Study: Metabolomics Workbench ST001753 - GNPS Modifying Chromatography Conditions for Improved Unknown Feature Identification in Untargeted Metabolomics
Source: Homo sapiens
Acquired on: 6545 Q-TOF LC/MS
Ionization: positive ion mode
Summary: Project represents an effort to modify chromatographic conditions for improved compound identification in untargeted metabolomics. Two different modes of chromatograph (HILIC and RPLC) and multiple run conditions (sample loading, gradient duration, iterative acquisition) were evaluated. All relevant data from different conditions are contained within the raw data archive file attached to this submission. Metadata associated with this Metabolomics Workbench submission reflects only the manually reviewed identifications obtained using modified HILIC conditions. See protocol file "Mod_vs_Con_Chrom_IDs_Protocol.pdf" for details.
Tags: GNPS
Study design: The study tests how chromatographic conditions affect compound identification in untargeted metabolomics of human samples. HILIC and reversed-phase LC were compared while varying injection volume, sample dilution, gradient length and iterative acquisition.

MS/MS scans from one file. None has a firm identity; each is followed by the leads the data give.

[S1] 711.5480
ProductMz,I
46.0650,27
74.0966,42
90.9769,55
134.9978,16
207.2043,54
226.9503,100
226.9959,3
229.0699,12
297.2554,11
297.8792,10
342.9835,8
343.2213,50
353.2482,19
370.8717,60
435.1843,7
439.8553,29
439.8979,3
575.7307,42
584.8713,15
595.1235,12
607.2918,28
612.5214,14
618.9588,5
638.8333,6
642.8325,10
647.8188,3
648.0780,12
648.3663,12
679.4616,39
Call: Low-mass fragments fit 74.0966 C4H12N+, 46.0650 C2H8N+. No formula scored well. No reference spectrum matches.

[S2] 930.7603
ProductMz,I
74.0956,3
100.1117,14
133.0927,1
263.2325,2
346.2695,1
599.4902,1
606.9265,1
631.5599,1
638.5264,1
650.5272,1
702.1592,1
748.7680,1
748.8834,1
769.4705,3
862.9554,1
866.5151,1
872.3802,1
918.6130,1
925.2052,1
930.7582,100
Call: Low-mass fragments fit 100.1117 C6H14N+, 74.0956 C4H12N+. No formula scored well. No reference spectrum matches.

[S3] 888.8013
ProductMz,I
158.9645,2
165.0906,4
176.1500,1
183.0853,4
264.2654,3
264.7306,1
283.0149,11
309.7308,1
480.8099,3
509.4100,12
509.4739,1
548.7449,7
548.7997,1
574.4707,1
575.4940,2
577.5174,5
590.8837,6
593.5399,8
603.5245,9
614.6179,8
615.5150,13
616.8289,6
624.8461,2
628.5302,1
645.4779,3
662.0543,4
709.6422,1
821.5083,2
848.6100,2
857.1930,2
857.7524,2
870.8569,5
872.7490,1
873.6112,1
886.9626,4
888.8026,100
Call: Ion formula probably C56H106NO6+.

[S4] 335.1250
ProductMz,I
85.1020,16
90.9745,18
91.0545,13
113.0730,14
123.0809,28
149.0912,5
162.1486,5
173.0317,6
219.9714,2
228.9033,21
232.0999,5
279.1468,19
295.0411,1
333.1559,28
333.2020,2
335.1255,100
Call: Low-mass fragments fit 162.1486 C8H20NO2+, 149.0912 C5H13N2O3+, 91.0545 C7H7+. Often a marker: 91.0545 (benzyl or tropylium); isomers are possible. No formula scored well. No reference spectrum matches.

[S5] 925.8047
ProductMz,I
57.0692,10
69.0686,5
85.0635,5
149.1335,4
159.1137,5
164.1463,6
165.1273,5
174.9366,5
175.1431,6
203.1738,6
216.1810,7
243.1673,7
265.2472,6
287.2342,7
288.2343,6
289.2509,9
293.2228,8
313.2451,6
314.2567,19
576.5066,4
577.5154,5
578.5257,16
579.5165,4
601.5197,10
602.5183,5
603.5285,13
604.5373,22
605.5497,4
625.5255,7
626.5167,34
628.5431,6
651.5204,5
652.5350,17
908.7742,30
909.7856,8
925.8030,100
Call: Mass differences fit NH3 to 908.7742. Low-mass fragments fit 165.1273 C11H17O+, 57.0692 C4H9+. No formula scored well. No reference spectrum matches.

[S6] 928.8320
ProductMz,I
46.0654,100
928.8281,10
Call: Ion formula probably C59H110NO6+. Class: Glycerolipids.

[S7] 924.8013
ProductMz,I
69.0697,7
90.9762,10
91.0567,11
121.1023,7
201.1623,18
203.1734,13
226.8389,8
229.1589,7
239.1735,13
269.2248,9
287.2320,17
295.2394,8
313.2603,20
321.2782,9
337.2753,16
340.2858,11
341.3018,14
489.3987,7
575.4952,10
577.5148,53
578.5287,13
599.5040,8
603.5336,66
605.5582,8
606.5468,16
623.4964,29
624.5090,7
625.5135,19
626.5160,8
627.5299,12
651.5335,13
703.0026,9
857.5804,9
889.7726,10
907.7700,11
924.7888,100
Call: Composition C59H106NO6+; not identified further.

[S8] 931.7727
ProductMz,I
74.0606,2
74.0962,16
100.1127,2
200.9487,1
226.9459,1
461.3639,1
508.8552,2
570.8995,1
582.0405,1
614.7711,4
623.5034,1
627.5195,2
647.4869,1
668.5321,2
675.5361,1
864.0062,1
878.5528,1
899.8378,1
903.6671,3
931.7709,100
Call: Ion formula probably C59H104NaO6+. The call may need more than this one scan.

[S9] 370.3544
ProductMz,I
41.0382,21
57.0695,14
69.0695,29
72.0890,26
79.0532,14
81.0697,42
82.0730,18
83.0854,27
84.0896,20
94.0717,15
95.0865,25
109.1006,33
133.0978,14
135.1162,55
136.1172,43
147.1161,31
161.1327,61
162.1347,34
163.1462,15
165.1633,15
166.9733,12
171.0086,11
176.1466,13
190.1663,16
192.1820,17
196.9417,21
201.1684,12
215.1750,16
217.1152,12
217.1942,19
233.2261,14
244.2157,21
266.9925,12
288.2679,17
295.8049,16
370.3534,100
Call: Low-mass fragments fit 165.1633 C12H21+, 161.1327 C12H17+, 147.1161 C11H15+, 135.1162 C10H15+, 109.1006 C8H13+, 83.0854 C6H11+, 81.0697 C6H9+, 69.0695 C5H9+, 57.0695 C4H9+, 41.0382 C3H5+. No formula scored well. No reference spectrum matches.

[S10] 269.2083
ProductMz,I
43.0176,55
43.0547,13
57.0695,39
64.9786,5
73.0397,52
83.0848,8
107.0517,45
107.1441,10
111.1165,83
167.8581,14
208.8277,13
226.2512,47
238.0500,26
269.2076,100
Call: Low-mass fragments fit 57.0695 C4H9+, 43.0547 C3H7+, 43.0176 C2H3O+. No formula scored well. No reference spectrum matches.

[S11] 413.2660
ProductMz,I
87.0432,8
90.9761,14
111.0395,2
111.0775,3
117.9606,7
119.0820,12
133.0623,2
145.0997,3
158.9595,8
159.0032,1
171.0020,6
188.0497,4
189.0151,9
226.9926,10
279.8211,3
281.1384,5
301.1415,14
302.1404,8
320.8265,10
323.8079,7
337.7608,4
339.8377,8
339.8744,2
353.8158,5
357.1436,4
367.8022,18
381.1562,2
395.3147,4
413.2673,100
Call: Ion formula probably C24H38NaO4+.

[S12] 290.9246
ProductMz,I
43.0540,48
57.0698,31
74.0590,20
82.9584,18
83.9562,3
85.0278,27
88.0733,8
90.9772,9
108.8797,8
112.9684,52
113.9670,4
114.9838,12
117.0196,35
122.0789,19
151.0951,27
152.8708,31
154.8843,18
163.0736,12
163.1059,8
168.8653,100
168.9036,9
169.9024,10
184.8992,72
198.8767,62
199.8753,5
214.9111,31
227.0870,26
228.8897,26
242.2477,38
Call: Low-mass fragments fit 85.0278 C4H5O2+, 57.0698 C4H9+, 43.0540 C3H7+. No formula scored well. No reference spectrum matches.

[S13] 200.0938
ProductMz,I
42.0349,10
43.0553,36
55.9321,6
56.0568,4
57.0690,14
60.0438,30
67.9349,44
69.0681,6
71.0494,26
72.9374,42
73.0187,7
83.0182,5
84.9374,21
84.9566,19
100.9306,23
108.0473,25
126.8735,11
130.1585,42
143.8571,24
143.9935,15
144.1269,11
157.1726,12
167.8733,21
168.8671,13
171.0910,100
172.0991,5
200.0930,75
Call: Low-mass fragments fit 171.0910 C11H11N2+, 71.0494 C4H7O+, 57.0690 C4H9+. No formula scored well. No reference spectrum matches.

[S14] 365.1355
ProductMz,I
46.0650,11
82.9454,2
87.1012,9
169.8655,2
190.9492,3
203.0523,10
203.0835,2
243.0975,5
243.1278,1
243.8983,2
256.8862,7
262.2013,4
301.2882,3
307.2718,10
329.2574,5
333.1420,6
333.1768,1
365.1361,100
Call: Mass differences fit C6H10O5 to 203.0835. Low-mass fragments fit 46.0650 C2H8N+. No formula scored well. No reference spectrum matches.

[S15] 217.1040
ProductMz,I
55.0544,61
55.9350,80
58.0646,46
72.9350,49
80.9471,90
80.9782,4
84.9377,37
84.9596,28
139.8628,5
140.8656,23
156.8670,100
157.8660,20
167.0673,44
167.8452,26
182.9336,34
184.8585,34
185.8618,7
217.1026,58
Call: Low-mass fragments fit 58.0646 C3H8N+, 55.0544 C4H7+. No formula scored well. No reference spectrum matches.

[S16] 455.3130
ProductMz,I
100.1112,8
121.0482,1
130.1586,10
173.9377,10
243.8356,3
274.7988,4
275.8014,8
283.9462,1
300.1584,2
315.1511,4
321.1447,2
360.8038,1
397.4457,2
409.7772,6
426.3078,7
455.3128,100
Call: Low-mass fragments fit 130.1586 C8H20N+, 100.1112 C6H14N+. No formula scored well. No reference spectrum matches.
